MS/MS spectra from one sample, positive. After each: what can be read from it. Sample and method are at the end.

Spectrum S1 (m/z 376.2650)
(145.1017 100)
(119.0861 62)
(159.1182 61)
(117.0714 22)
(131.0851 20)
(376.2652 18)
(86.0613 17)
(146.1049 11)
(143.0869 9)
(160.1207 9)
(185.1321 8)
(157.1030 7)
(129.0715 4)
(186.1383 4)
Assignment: Ion formula probably C26H34NO+. RT = 448 s.
Peaks: m/z 376.2652 C26H34NO+ (precursor) | m/z 185.1321 C14H17+ | m/z 159.1182 C12H15+ | m/z 145.1017 C11H13+ | m/z 143.0869 C11H11+ | m/z 131.0851 C10H11+ | m/z 119.0861 C9H11+ | m/z 86.0613 C4H8NO+

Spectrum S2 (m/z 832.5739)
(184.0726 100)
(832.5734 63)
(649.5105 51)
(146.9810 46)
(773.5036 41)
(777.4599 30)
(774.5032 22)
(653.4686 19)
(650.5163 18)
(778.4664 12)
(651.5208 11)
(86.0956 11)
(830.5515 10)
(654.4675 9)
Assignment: Ion formula probably C46H82NNaO8P+. The selected precursor is its M+2 isotope peak. RT = 538 s

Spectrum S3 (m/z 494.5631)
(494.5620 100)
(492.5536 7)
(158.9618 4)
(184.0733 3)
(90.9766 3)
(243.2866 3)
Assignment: Reads as inorganic or metal-containing ion. RT = 551 s

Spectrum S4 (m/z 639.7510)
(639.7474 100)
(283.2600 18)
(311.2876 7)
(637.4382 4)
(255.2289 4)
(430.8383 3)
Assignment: Reads as inorganic or metal-containing ion. A better scan would help confirm this. RT = 567 s

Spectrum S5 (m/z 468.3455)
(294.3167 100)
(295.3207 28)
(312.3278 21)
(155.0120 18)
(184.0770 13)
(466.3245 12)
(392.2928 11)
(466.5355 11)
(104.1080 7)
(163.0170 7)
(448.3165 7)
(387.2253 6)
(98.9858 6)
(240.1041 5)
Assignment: Likely the lipid LPE O-18:0 (C23H50NO6P, [M+H]+). RT = 428 s.
Peaks: m/z 392.2928 C20H43NO4P+ | m/z 312.3278 C20H42NO+ | m/z 294.3167 C20H40N+ | m/z 163.0170 C5H8O4P+ | m/z 155.0120 C3H8O5P+ | m/z 104.1080 C5H14NO+

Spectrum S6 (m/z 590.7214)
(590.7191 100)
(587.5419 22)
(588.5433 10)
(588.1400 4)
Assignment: Reads as inorganic or metal-containing ion. RT = 561 s

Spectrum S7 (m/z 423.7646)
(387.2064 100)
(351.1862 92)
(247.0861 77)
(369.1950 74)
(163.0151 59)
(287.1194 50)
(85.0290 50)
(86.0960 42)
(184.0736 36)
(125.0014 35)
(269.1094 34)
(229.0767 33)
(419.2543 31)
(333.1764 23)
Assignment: Low-mass fragments fit 86.0960 C5H12N+, 85.0290 C4H5O2+. RT = 446 s

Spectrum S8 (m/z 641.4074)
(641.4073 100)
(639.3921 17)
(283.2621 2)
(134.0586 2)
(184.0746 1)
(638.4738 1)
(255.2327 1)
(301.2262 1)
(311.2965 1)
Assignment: Ion formula probably C36H58NaO8+. A better scan would help confirm this. RT = 503 s

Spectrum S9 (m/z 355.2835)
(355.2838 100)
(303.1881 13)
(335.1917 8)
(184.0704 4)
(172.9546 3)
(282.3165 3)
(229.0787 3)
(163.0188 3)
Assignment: Ion formula probably C21H39O4+. A better scan would help confirm this. RT = 456 s

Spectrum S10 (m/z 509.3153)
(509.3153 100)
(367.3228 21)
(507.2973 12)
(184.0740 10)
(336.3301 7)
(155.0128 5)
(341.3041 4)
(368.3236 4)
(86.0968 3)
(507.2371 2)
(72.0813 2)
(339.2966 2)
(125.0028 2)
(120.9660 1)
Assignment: Low-mass fragments fit 86.0968 C5H12N+, 72.0813 C4H10N+. RT = 427 s

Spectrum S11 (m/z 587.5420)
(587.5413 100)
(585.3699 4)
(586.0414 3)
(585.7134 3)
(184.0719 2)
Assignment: Reads as inorganic or metal-containing ion. A better scan would help confirm this. RT = 572 s

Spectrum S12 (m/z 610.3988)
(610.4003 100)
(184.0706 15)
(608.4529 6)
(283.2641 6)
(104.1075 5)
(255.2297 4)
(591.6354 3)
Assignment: Ion formula probably C35H58NNaO4P+. A better scan would help confirm this. RT = 573 s

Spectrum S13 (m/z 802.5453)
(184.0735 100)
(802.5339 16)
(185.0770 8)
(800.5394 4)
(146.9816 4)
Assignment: Likely the lipid PC 38:8 (C46H76NO8P, [M+H]+). A better scan would help confirm this. RT = 510 s

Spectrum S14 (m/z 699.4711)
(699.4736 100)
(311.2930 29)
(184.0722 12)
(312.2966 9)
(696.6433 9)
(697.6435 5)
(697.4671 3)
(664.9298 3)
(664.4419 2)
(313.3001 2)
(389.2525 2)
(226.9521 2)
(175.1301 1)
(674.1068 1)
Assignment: Ion formula probably C37H68N2O8P+. A better scan would help confirm this. RT = 535 s

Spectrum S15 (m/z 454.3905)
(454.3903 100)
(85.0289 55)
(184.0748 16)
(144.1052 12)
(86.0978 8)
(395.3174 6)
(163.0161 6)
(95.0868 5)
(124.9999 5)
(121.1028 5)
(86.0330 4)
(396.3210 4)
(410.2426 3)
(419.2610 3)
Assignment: Ion formula C27H52NO4+; adduct and structure open. Likely class: Fatty Acyls. A better scan would help confirm this. RT = 456 s.
Peaks: m/z 454.3903 C27H52NO4+ (precursor) | m/z 395.3174 C24H43O4+ | m/z 95.0868 C7H11+ | m/z 85.0289 C4H5O2+

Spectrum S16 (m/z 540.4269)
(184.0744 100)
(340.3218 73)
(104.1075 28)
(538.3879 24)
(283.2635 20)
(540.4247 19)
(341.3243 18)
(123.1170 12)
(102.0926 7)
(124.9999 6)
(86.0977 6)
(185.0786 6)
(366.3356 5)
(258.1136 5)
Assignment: Low-mass fragments fit 123.1170 C9H15+, 104.1075 C5H14NO+, 102.0926 C5H12NO+, 86.0977 C5H12N+. Often a marker: 104.1075 (choline); isomers are possible. RT = 441 s

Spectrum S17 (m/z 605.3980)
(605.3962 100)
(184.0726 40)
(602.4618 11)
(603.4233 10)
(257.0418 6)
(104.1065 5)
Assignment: Ion formula probably C30H58N2O8P+. A better scan would help confirm this. RT = 560 s

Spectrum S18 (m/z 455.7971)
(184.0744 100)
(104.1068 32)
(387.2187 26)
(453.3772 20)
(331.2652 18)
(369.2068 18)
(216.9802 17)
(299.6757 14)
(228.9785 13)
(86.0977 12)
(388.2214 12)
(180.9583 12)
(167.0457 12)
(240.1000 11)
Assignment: Low-mass fragments fit 104.1068 C5H14NO+, 86.0977 C5H12N+. Often a marker: 104.1068 (choline); isomers are possible. RT = 430 s

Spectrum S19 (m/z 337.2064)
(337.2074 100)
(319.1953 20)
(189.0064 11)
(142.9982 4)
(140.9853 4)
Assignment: Ion formula probably C19H30ClN2O+. A better scan would help confirm this. RT = 479 s.
Peaks: m/z 337.2074 C19H30ClN2O+ (precursor) | m/z 319.1953 C19H28ClN2+ | m/z 140.9853 C5H2ClN2O+
Possible structures for C19H29ClN2O [M+H]+ (probability): 0.33 CN1CCN(CC(c2cccc(Cl)c2)C2(O)CCCCC2)CC1 | 0.67 something else

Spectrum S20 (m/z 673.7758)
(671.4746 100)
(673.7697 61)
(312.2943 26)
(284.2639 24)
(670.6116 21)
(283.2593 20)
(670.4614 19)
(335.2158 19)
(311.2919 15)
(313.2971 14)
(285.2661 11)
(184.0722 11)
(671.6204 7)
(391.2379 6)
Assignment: Reads as inorganic or metal-containing ion. A better scan would help confirm this. RT = 574 s

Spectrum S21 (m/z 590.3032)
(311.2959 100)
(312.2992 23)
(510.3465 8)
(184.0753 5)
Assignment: Ion formula probably C25H52NO10S2+. RT = 445 s.
Peaks: m/z 510.3465 C25H52NO7S+ | m/z 311.2959 C20H39O2+
Possible structures for C25H52NO10S2 [M]+ (probability): 0.16 CCCCCCCCCCCCCCCCCC(=O)OCC[N+](C)(CCOS(=O)(=O)O)CCOS(=O)(=O)O (in silico) | 0.84 something else

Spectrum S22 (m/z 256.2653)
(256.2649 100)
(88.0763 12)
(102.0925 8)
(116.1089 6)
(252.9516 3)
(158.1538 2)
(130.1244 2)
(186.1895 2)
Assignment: [M+H]+ of C16H33NO; a weak lead is Palmitamide, CCCCCCCCCCCCCCCC(N)=O or something close to it. RT = 462 s.
Peaks: m/z 256.2649 C16H34NO+ (precursor) | m/z 158.1538 C9H20NO+ | m/z 102.0925 C5H12NO+ | m/z 88.0763 C4H10NO+
Possible structures for C16H33NO [M+H]+ (probability): 0.49 Palmitamide, CCCCCCCCCCCCCCCC(N)=O | 0.05 N-methylpentadecanamide, CCCCCCCCCCCCCCC(=O)NC | 0.46 something else

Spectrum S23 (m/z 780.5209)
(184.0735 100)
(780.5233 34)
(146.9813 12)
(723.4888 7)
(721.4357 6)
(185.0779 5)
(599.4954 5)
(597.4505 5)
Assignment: Ion formula probably C43H75NO9P+. RT = 512 s.
Peaks: m/z 780.5233 C43H75NO9P+ (precursor) | m/z 146.9813 C3HNO6+•

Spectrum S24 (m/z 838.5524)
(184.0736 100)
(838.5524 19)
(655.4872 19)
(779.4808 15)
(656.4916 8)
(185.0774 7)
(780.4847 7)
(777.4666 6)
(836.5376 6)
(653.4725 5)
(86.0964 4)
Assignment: Likely the lipid PS 40:6 (C46H78NO10P, [M+H]+). The selected precursor is its M+2 isotope peak. RT = 511 s

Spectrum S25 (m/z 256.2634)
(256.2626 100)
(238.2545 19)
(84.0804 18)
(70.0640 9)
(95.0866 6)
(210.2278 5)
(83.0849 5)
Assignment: Low-mass fragments fit 84.0804 C5H10N+, 83.0849 C6H11+. Often a marker: 84.0804 (lysine or pipecolate immonium); isomers are possible. RT = 519 s

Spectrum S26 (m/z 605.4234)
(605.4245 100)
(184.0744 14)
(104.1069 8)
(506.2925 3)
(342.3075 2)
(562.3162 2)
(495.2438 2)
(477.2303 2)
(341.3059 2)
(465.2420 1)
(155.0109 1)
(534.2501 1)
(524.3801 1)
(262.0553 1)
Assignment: Low-mass fragments fit 104.1069 C5H14NO+. Often a marker: 104.1069 (choline); isomers are possible. RT = 428 s

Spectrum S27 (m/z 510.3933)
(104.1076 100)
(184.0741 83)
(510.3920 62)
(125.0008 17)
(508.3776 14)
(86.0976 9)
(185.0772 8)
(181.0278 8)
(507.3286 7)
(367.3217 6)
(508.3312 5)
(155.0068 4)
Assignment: Likely the lipid LPC O-18:0 (C26H56NO6P, [M+H]+). RT = 433 s.
Peaks: m/z 510.3920 C26H57NO6P+ (precursor) | m/z 367.3217 C23H43O3+ | m/z 181.0278 C5H10O5P+ | m/z 125.0008 C2H6O4P+ | m/z 104.1076 C5H14NO+ | m/z 86.0976 C5H12N+

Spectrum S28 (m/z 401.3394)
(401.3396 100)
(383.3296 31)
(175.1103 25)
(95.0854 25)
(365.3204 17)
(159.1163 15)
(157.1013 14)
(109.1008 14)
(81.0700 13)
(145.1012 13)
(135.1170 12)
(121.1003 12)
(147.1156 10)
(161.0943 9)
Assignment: Losses from the precursor: H2O to 383.3296, 2 H2O to 365.3204. Low-mass fragments fit 157.1013 C12H13+, 145.1012 C11H13+, 135.1170 C10H15+, 109.1008 C8H13+, 95.0854 C7H11+, 81.0700 C6H9+. Formula candidates: C25H46NaO2+ (86% of fragment height). RT = 532 s

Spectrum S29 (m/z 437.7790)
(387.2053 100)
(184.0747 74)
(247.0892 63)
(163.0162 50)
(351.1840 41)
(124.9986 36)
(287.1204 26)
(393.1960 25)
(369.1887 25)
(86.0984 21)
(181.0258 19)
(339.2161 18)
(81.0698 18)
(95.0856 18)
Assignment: Low-mass fragments fit 95.0856 C7H11+, 81.0698 C6H9+. RT = 482 s

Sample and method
Sample origin: Mus musculus
Mass spectrometer: impact
Preparation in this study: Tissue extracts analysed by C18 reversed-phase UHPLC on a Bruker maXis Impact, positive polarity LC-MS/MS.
Sample metadata: treatment: Trichomonas colonization; material: uterus; method: C18 RP-UHPLC positive maXis Impact
